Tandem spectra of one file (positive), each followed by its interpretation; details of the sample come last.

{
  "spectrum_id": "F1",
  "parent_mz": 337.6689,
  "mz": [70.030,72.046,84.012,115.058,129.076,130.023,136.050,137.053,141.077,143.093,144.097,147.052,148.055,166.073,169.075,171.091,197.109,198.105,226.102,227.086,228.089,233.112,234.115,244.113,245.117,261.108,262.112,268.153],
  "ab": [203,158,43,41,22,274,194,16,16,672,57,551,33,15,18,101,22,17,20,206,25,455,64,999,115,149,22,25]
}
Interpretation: Low-mass fragments fit 136.050 C6H6N3O+. Retention time: 2.5 min.

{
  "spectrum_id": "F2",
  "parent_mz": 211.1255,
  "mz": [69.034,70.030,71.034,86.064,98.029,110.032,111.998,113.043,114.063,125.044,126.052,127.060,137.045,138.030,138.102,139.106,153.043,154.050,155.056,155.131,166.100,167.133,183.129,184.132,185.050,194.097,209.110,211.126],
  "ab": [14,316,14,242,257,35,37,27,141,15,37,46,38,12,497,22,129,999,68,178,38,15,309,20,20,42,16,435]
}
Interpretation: Unassigned. Retention time: 2.7 min.

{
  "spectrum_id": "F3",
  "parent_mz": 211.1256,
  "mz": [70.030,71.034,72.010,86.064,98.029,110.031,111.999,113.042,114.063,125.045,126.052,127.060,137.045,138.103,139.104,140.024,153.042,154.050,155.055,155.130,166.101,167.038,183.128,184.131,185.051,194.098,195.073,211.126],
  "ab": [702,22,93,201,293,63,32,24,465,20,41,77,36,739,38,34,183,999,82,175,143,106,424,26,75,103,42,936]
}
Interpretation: Precursor loses NH3 to 194.098. Retention time: 2.7 min.

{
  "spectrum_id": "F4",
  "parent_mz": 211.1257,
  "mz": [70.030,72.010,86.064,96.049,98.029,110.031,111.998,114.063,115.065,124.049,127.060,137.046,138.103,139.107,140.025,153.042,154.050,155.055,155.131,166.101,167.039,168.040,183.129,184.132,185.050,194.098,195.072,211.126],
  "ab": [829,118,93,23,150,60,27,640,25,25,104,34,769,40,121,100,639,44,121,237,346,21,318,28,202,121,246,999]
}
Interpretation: Precursor loses NH3 to 194.098. Retention time: 2.7 min.

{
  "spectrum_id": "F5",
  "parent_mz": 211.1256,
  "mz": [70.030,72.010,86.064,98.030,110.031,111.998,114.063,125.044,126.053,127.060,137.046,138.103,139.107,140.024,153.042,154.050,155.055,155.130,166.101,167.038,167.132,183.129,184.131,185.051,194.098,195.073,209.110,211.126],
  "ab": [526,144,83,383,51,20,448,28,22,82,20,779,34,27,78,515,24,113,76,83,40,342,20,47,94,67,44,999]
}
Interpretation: Precursor loses NH3 to 194.098. Retention time: 2.7 min.

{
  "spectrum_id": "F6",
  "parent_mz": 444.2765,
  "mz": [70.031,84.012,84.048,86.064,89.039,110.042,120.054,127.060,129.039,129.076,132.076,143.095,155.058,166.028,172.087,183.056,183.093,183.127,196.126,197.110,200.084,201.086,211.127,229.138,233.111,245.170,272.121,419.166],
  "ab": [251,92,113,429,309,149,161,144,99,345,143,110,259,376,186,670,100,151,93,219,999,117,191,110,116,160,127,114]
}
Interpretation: Low-mass fragments fit 172.087 C10H10N3+, 89.039 C7H5+. Retention time: 2.7 min.

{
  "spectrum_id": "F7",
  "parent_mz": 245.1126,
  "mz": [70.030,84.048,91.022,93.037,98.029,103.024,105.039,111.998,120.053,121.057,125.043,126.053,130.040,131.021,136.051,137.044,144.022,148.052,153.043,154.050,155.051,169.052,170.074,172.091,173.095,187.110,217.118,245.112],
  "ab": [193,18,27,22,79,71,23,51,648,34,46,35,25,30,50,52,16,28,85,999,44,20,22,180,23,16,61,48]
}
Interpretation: Precursor loses C3H9NO2 to 154.050. Low-mass fragments fit 154.050 C7H8NO3+. Retention time: 2.9 min.

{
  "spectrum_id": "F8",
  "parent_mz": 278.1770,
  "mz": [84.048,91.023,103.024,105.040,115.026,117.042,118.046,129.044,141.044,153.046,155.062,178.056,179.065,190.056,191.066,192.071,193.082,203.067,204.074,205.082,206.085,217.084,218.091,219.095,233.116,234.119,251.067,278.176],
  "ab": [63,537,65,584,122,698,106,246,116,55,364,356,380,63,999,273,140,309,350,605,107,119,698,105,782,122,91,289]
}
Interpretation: Unassigned. Retention time: 3.8 min.

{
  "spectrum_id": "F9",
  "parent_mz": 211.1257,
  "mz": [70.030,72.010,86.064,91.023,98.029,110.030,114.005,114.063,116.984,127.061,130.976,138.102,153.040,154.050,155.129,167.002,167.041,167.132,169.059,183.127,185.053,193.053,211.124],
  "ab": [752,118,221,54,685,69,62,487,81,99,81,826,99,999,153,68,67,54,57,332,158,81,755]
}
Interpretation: Unassigned. Retention time: 3.9 min.

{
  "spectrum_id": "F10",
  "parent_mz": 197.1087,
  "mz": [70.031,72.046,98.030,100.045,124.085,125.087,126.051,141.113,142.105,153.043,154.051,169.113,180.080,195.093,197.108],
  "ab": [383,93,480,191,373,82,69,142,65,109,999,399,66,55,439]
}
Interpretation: Precursor loses CO to 169.113. Retention time: 3.9 min.

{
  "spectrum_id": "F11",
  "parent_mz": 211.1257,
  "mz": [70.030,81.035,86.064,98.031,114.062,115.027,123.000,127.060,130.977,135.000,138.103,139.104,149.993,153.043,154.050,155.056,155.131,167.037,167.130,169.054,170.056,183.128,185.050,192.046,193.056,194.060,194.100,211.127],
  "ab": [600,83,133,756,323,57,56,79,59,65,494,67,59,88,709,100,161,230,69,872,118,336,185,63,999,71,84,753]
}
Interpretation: Not annotated. Retention time: 4.0 min.

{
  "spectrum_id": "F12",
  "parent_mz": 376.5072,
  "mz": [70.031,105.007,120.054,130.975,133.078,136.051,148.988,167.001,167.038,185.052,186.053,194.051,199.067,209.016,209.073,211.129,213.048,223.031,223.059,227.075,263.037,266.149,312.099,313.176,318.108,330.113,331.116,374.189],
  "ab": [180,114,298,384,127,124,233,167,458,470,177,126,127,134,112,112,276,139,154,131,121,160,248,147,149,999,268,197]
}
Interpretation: Likely inorganic or metal-containing ion. This scan alone may not settle the call. Estimated probability 0.78. Retention time: 4.1 min.

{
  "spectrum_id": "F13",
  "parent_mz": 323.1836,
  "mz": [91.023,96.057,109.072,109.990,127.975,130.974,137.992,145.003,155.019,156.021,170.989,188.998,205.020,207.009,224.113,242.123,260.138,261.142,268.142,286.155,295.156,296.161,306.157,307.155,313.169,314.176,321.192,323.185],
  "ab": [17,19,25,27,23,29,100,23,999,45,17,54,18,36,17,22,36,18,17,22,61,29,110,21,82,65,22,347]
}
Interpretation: Precursor loses NH3 to 306.157. Formula candidates: C14H31N2O2S2+ (45% of fragment height). Retention time: 4.1 min.

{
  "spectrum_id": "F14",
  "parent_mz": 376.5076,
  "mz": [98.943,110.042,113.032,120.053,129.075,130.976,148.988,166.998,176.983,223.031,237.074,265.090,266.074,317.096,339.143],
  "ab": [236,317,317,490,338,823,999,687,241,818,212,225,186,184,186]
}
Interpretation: Likely inorganic or metal-containing ion. This scan alone may not settle the call. Estimated probability 0.78. Retention time: 4.3 min.

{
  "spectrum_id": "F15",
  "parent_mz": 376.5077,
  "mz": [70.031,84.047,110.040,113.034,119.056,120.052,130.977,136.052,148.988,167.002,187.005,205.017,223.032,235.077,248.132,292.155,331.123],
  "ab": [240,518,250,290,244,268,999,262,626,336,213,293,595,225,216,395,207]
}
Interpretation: Likely inorganic or metal-containing ion. This scan alone may not settle the call. Estimated probability 0.78. Retention time: 4.3 min.

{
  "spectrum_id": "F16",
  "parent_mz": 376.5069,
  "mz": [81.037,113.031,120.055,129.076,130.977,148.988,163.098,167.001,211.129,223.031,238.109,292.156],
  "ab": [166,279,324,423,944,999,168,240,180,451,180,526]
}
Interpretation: Likely inorganic or metal-containing ion. This scan alone may not settle the call. Estimated probability 0.78. Retention time: 4.3 min.

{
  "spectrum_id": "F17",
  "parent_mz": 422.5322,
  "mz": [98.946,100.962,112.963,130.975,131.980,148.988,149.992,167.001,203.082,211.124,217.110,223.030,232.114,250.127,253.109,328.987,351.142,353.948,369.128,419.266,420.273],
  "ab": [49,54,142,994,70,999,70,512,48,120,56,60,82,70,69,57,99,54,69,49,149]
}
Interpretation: Likely inorganic or metal-containing ion. Estimated probability 0.80. Retention time: 4.3 min.

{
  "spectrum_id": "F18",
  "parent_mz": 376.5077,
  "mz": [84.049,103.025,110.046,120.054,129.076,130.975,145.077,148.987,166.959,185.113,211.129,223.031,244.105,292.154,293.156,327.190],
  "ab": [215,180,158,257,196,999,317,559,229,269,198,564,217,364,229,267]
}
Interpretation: Likely inorganic or metal-containing ion. This scan alone may not settle the call. Estimated probability 0.78. Retention time: 4.4 min.

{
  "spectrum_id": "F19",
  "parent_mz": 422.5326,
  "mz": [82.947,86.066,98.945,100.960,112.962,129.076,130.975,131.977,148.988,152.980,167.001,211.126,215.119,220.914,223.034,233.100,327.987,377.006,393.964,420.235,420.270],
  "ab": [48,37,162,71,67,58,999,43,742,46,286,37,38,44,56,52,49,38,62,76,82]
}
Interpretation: Likely inorganic or metal-containing ion. Estimated probability 0.80. Retention time: 4.4 min.

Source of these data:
Organism: Staphylococcus sp.
MS platform: impact HD
Study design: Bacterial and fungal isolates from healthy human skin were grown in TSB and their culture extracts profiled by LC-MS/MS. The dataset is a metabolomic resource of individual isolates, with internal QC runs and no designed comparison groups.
Extract: SPE HLB, 100% MeOH elution
Material: culture extract of skin isolate
Setting: human skin isolate
Medium: TSB
Study: Human Skin Microbiome Isolates
Keywords: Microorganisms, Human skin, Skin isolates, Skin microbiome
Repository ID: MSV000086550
